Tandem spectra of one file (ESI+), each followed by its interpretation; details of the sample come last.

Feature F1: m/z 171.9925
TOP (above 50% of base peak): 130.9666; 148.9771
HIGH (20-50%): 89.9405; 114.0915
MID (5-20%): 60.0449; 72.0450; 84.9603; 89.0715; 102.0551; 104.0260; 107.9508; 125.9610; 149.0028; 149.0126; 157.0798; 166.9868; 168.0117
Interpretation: Likely inorganic or metal-containing ion. (p = 0.80). It comes off at 2.3 min.

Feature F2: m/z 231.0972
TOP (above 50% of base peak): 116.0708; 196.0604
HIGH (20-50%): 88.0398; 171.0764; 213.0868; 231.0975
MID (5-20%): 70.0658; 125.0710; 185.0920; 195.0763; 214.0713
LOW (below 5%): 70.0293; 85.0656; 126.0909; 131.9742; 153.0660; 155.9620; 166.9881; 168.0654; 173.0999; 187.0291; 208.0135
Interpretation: [M+H]+ of C9H14N2O5; a weak lead is Aspartyl-proline, NC(CC(=O)O)C(=O)N1CCCC1C(=O)O or something close to it. Class: Carboxylic acids and derivatives. (p = 0.51). It comes off at 2.3 min.
Peaks: 70.0658 C4H8N+ (C5H7NO5 lost); 88.0398 C3H6NO2+ (C6H9NO3 lost); 116.0708 C5H10NO2+ (C4H5NO3 lost); 125.0710 C6H9N2O+ (C3H6O4 lost); 168.0654 C8H10NO3+ (CH5NO2 lost); 171.0764 C7H11N2O3+ (C2H4O2 lost); 185.0920 C8H13N2O3+ (CH2O2 lost); 195.0763 C9H11N2O3+ (2 H2O lost); 196.0604 C9H10NO4+ (H2O + NH3 lost); 213.0868 C9H13N2O4+ (H2O lost); 214.0713 C9H12NO5+ (NH3 lost); 231.0975 C9H15N2O5+ precursor
Ranked candidates for C9H14N2O5 [M+H]+: 0.41 Aspartyl-proline, NC(CC(=O)O)C(=O)N1CCCC1C(=O)O; 0.59 not listed

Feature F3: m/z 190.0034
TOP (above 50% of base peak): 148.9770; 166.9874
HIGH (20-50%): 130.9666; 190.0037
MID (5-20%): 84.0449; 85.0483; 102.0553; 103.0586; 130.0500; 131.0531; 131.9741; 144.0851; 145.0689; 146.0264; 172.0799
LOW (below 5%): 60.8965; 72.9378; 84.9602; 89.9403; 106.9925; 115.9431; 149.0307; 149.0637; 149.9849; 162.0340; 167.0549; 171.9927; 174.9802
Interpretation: Likely iron adduct ion: FeC4H10N2O3+. (p = 0.53). It comes off at 2.3 min.

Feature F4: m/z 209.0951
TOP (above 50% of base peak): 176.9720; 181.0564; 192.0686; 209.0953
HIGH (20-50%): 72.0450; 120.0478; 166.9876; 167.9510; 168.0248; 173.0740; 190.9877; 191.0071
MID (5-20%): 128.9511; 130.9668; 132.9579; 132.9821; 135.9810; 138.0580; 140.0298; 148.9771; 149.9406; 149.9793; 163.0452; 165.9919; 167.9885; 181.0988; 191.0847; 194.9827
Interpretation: Precursor loses NH3 to 192.0686, H2O to 191.0847, 2 H2O to 173.0740. Small ions: 72.0450 C3H6NO+. Formula: undetermined. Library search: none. It comes off at 2.4 min.

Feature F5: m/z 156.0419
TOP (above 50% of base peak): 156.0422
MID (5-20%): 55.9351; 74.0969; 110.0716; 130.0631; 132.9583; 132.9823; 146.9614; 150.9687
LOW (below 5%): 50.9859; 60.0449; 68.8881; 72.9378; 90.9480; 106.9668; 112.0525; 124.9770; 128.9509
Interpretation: Precursor loses CO2 to 112.0525. Small ions: 60.0449 C2H6NO+. Formula: undetermined. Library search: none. It comes off at 2.4 min.

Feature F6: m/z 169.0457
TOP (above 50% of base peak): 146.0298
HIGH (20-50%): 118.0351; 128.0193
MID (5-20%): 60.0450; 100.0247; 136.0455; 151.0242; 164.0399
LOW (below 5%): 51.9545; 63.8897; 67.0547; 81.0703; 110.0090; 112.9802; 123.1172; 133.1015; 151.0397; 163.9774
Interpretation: Likely magnesium adduct ion: MgC5H9N2O3+. (p = 0.85). It comes off at 2.4 min.

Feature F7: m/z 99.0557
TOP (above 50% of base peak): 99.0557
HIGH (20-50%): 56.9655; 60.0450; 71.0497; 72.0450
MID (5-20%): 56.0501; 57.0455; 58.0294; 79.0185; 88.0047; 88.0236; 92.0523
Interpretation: Composition C4H7N2O+; not identified further. Possibly formed in the source. It comes off at 2.5 min.

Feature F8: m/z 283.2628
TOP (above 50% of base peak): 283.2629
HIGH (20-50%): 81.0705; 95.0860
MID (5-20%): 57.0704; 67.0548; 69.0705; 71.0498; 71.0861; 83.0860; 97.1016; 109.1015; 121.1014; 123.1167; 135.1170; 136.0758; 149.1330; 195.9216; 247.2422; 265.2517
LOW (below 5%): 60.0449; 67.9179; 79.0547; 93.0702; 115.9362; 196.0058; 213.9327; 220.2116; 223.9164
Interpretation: Likely formula C18H34O2 ([M+H]+, ion C18H35O2+). (p = 0.78). It comes off at 2.6 min.
Peaks: 57.0704 C4H9+; 67.0548 C5H7+; 69.0705 C5H9+; 71.0498 C4H7O+; 71.0861 C5H11+; 79.0547 C6H7+; 81.0705 C6H9+; 83.0860 C6H11+; 93.0702 C7H9+ (C11H26O2 lost); 95.0860 C7H11+ (C11H24O2 lost); 97.1016 C7H13+ (C11H22O2 lost); 109.1015 C8H13+ (C10H22O2 lost); 121.1014 C9H13+ (C9H22O2 lost); 123.1167 C9H15+ (C9H20O2 lost); 135.1170 C10H15+ (C8H20O2 lost); 149.1330 C11H17+ (C7H18O2 lost); 247.2422 C18H31+ (2 H2O lost); 283.2629 C18H35O2+ precursor

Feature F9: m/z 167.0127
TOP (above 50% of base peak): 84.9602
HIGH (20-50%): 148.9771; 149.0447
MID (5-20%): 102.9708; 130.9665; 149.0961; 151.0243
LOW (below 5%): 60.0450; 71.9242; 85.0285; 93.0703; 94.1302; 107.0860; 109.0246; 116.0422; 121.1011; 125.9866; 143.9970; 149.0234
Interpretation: Likely calcium adduct ion: CaC5H7N2O2+. (p = 0.51). It comes off at 2.6 min.

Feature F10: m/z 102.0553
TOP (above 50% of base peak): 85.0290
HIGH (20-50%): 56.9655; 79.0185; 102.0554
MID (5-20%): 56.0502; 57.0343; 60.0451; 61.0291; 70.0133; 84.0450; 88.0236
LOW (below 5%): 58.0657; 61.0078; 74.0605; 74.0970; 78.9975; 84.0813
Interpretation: Likely formula C4H7NO2 ([M+H]+, ion C4H8NO2+). (p = 0.73). It comes off at 2.6 min.
Peaks: 56.0502 C3H6N+ (CH2O2 lost); 57.0343 C3H5O+ (CH3NO lost); 60.0451 C2H6NO+ (C2H2O lost); 61.0291 C2H5O2+ (C2H3N lost); 84.0450 C4H6NO+ (H2O lost); 85.0290 C4H5O2+ (NH3 lost); 102.0554 C4H8NO2+ precursor

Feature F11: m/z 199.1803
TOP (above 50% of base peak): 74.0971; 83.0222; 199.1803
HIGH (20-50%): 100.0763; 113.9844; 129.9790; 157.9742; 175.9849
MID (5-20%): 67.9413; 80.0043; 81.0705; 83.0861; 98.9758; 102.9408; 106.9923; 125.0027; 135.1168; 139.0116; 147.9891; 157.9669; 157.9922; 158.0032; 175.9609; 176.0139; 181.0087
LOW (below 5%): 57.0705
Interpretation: Best ion formula, uncertain: C11H23N2O+. Much of the strong signal is not assigned to this ion. It comes off at 2.7 min.

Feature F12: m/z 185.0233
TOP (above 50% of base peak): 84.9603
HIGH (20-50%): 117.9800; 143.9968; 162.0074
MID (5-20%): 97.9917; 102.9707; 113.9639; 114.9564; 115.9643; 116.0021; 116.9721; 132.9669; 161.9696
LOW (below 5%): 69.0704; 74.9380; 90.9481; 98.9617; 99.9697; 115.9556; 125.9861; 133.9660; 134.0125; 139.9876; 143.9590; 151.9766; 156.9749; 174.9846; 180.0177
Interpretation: Likely inorganic or metal-containing ion. (p = 0.80). It comes off at 2.7 min.

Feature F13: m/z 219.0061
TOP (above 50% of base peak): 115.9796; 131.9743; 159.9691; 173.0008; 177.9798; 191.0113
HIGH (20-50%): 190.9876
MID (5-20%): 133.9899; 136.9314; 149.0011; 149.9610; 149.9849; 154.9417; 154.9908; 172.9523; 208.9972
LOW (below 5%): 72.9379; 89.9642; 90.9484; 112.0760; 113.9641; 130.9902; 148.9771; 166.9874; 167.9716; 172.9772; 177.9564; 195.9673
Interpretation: Likely inorganic or metal-containing ion. (p = 0.80). It comes off at 2.7 min.

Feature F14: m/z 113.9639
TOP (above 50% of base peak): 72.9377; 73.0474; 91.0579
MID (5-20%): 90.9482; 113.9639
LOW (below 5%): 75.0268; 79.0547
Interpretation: Likely iron adduct ion: FeC2H4NO+. This scan alone may not settle the call. (p = 0.95). It comes off at 2.7 min.

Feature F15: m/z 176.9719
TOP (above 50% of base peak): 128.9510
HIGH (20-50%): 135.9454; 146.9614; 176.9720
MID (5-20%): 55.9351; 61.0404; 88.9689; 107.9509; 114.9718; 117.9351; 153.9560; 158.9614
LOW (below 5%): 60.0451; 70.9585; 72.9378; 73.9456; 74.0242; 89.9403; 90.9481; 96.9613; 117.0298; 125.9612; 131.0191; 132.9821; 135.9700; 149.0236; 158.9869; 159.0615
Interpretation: Likely inorganic or metal-containing ion. (p = 0.80). It comes off at 2.7 min.

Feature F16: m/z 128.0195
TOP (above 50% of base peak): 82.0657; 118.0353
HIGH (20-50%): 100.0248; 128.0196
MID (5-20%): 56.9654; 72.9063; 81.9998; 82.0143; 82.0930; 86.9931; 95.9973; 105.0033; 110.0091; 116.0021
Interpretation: Likely magnesium adduct ion: MgC3H6NO3+. (p = 0.78). It comes off at 2.7 min.

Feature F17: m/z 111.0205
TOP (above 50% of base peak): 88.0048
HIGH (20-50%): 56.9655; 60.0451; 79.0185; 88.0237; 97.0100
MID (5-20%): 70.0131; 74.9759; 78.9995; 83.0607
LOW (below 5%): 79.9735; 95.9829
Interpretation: Formula: undetermined. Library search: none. It comes off at 2.7 min.

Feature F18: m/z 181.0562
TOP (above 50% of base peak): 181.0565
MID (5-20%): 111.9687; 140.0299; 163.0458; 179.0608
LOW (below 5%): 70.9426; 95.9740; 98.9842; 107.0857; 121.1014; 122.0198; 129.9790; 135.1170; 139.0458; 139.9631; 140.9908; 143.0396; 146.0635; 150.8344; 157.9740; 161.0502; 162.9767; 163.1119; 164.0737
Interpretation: Precursor loses H2O to 163.0458, HF to 161.0502. Small ions: 107.0857 C8H11+. Formula: undetermined. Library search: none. It comes off at 2.8 min.

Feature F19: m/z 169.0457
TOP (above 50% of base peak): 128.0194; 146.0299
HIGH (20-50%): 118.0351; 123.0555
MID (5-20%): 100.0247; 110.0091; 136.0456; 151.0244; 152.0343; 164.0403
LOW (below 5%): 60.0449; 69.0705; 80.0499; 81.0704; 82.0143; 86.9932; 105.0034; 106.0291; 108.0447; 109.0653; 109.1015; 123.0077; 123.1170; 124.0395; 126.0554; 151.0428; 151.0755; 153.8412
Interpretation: Likely magnesium adduct ion: MgC5H9N2O3+. (p = 0.85). It comes off at 2.8 min.

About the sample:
Sample origin: Spodoptera frugiperda fed on Gossypium (cotton)
MS platform: Q Exactive
Preparation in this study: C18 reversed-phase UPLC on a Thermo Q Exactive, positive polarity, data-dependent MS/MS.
This injection: method: C18 reversed phase UPLC, positive mode, Q Exactive; material: larval midgut content
Study: Massive Cotton pos gutcontent faeces
